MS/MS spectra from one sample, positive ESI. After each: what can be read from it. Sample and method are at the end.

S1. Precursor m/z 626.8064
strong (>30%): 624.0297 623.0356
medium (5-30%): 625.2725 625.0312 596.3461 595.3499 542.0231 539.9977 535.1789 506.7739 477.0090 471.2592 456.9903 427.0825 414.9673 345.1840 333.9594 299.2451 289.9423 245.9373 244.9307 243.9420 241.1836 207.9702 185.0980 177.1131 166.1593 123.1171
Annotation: By mass alone: 166.1593 C11H20N+, 123.1171 C9H15+. Retention time: 5.0 min.

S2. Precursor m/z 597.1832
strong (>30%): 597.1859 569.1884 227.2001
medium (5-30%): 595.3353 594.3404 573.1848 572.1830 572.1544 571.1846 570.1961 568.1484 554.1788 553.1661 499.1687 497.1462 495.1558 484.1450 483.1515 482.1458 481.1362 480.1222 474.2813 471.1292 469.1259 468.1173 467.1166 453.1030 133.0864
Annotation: Losses from the precursor: CO to 569.1884, HNCO to 554.1788. By mass alone: 133.0864 C6H13O3+. Retention time: 6.8 min.

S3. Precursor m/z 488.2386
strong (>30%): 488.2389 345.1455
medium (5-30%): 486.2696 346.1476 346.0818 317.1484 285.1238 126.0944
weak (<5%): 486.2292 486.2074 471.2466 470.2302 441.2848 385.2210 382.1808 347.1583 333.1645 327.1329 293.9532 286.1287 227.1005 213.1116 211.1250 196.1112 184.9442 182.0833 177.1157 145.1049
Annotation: Ion formula C25H34N3O7+; adduct and structure open. This scan alone may not settle the call. Retention time: 3.8 min.
Peak assignments: 488.2389: precursor; 470.2302: C25H32N3O6+ (loss of H2O); 347.1583: C18H23N2O5+; 345.1455: C18H21N2O5+; 317.1484: C17H21N2O4+; 285.1238: C16H17N2O3+; 213.1116: C11H17O4+; 196.1112: C14H14N+

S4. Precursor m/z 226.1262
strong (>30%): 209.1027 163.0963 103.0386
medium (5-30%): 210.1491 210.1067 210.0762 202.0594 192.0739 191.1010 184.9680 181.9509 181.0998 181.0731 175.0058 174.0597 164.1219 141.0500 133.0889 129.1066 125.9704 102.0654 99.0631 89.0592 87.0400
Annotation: By mass alone: 102.0654 C3H8N3O+, 89.0592 C4H9O2+. Retention time: 1.9 min.

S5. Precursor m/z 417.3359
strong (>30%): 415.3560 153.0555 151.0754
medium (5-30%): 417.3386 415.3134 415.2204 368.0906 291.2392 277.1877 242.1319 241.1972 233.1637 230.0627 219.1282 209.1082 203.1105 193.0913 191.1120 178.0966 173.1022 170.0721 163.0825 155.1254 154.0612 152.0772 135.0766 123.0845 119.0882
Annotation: Ion formula C27H45O3+; adduct and structure open. Retention time: 9.1 min.

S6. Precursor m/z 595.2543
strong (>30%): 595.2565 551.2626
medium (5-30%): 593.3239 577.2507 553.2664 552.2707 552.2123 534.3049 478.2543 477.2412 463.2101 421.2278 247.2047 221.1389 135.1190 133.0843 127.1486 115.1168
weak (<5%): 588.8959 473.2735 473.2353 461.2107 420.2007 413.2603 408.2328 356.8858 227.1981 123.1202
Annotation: Losses from the precursor: CO2 to 551.2626. By mass alone: 127.1486 C9H19+. Retention time: 6.6 min.

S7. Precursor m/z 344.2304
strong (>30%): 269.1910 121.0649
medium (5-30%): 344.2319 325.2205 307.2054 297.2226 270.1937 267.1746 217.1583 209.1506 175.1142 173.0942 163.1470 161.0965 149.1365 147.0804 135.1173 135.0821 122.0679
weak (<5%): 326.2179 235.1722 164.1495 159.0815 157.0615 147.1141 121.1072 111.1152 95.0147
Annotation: By mass alone: 163.1470 C12H19+, 135.1173 C10H15+, 121.0649 C8H9O+. Retention time: 5.3 min.

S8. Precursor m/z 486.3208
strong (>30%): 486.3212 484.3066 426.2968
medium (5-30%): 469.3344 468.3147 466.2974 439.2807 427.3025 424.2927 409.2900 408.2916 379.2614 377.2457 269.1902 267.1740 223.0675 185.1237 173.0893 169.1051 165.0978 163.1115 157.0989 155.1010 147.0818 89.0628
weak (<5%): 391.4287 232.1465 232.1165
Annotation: Best ion formula, uncertain: C29H44NO5+. Retention time: 4.3 min.

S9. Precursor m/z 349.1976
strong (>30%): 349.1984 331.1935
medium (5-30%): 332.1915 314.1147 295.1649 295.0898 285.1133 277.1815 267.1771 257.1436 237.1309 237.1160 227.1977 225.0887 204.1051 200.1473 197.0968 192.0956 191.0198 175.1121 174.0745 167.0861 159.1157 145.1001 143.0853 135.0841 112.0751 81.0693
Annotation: Losses from the precursor: 3 H2O to 295.1649. By mass alone: 159.1157 C12H15+, 145.1001 C11H13+, 143.0853 C11H11+, 81.0693 C6H9+. Retention time: 3.4 min.

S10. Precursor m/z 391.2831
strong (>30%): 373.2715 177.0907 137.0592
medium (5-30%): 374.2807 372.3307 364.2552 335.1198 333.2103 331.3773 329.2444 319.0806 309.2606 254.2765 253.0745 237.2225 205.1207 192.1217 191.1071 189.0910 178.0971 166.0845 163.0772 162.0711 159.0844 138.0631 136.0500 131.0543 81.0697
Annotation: Likely formula C24H38O4 ([M+H]+, ion C24H39O4+). Retention time: 6.7 min.
Peak assignments: 373.2715: C24H37O3+ (loss of H2O); 205.1207: C13H17O2+; 191.1071: C12H15O2+; 189.0910: C12H13O2+; 177.0907: C11H13O2+; 137.0592: C8H9O2+; 81.0697: C6H9+

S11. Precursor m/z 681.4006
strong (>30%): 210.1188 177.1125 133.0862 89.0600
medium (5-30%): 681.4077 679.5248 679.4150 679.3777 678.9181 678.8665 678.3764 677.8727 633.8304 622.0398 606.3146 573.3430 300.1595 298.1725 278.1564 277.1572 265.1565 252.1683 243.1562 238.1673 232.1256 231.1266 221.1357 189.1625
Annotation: By mass alone: 133.0862 C6H13O3+, 89.0600 C4H9O2+. Retention time: 3.9 min.

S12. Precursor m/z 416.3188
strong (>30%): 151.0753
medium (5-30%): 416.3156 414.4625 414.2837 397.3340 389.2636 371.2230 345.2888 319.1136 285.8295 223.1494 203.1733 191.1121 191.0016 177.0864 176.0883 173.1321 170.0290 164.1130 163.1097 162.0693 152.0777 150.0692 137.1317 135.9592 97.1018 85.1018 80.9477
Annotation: Best ion formula, uncertain: C26H42NO3+. This scan alone may not settle the call. Retention time: 9.4 min.
Peak assignments: 416.3156: precursor; 173.1321: C13H17+; 151.0753: C9H11O2+; 137.1317: C10H17+; 97.1018: C7H13+; 85.1018: C6H13+

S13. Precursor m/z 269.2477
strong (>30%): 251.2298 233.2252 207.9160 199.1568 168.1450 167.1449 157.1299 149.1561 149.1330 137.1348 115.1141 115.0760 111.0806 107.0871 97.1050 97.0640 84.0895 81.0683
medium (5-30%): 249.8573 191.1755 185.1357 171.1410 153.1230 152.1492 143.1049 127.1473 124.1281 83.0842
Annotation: Best ion formula, uncertain: C17H33O2+. Some main peaks are unassigned, so the spectrum may be mixed. Retention time: 7.5 min.

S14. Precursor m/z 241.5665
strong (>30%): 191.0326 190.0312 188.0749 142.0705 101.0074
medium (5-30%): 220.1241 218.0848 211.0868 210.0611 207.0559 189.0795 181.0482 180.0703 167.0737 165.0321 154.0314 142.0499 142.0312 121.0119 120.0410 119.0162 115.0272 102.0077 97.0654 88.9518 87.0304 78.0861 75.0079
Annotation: No confident match or formula. Retention time: 4.7 min.

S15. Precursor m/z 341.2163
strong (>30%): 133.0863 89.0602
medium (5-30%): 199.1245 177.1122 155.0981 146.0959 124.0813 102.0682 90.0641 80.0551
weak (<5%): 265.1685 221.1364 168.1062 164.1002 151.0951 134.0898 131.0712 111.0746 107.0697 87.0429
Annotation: Formula candidates: C15H33O8+ 0.31. By mass alone: 146.0959 C10H12N+, 133.0863 C6H13O3+, 89.0602 C4H9O2+. Retention time: 3.3 min.

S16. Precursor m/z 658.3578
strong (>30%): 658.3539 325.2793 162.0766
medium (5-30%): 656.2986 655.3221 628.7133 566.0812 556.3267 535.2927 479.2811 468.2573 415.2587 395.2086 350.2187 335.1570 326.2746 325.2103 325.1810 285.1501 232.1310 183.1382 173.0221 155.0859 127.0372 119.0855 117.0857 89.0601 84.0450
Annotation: By mass alone: 155.0859 C12H11+, 119.0855 C9H11+, 89.0601 C4H9O2+, 84.0450 C4H6NO+. Retention time: 5.6 min.

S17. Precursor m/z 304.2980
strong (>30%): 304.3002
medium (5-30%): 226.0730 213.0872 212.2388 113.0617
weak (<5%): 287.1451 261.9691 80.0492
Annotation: Best ion formula, uncertain: C21H38N+. This scan alone may not settle the call. Retention time: 9.1 min.

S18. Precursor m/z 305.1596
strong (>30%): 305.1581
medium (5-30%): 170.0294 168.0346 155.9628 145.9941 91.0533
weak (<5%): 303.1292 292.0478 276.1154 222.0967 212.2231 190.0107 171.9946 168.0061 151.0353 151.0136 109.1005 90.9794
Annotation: By mass alone: 109.1005 C8H13+, 91.0533 C7H7+. Retention time: 10.5 min.

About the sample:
Organism: Homo sapiens
Acquired on: maXis impact HD
Preparation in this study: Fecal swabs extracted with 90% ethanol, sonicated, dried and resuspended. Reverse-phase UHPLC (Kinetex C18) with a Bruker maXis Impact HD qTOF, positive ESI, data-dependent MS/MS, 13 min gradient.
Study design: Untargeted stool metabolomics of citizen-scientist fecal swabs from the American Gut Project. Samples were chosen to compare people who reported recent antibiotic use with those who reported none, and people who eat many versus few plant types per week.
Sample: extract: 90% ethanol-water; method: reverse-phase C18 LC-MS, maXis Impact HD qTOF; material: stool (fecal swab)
Data set: American Gut Phase 1 - Metabolomics
Keywords: human, stool, fecal, metabolome
Accession: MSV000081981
